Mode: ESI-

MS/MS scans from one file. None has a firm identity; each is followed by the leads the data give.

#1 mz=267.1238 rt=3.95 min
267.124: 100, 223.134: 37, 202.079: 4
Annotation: Ion C14H19O5-, likely [M-H]- of C14H20O5; structure open.
Fragment ions: 223.134 C13H19O3- (loss of CO2); 267.124 precursor

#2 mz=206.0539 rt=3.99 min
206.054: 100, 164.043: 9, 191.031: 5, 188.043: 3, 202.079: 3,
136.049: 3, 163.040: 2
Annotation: Ion formula C11H9O4-; adduct and structure open. The selected precursor is its M+1 isotope peak.

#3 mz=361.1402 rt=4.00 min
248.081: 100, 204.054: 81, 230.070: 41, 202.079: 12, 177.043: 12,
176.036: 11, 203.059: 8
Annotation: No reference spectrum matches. Candidate ion formulas, none certain: C18H21N2O6- 0.84. Top candidate: [M-H]- of C18H22N2O6.

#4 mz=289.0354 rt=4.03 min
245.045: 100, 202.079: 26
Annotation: Ion C14H9O7-, likely [M-H]- of C14H10O7; structure open. A better scan would help confirm this.
Fragment ions: 245.045 C13H9O5- (loss of CO2)
Possible structures for C14H10O7 [M-H]- (probability): Citromycetin, Cc1cc(=O)c2c(o1)-c1c(cc(O)c(O)c1C(=O)O)OC2 (0.17); none of these (0.83)

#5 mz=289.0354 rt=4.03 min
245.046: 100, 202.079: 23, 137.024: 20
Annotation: Ion C14H9O7-, likely [M-H]- of C14H10O7; structure open.
Fragment ions: 137.024 C7H5O3-; 245.046 C13H9O5- (loss of CO2)
Possible structures for C14H10O7 [M-H]- (probability): Citromycetin, Cc1cc(=O)c2c(o1)-c1c(cc(O)c(O)c1C(=O)O)OC2 (0.19); none of these (0.81)

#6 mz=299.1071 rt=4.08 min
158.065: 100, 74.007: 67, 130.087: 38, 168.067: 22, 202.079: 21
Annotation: Ion C13H19N2O4S-, likely [M-H]- of C13H20N2O4S; structure open.
Fragment ions: 74.007 C2H4NS-; 130.087 C6H12NO2-; 158.065 C7H12NOS-; 168.067 C8H10NO3-
Possible structures for C13H20N2O4S [M-H]- (probability): CC(C)(C)C(=O)NC1C(=O)N2C1SC(C)(C)C2C(=O)O (0.26); CCCCC(=O)NC1C(=O)N2C1SC(C)(C)C2C(=O)O (0.03); none of these (0.71)

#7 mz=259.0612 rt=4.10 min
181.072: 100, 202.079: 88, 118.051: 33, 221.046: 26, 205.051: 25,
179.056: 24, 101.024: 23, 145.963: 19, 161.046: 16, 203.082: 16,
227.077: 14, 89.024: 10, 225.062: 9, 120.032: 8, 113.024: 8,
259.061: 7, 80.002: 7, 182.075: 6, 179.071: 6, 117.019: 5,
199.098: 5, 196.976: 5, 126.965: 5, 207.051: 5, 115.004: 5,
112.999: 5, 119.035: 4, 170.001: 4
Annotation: Ion formula probably C14H11O5-. Much of the strong signal is not assigned to this ion.

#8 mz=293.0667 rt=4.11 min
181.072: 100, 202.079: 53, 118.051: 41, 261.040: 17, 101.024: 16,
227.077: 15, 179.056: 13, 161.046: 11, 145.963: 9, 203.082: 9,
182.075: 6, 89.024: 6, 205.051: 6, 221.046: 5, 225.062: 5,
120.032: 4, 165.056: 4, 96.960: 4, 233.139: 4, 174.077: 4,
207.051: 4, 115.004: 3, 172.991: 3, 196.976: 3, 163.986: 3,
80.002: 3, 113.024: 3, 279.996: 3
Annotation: Ion formula C14H13O7-; adduct and structure open. A better scan would help confirm this. Much of the strong signal is not assigned to this ion.
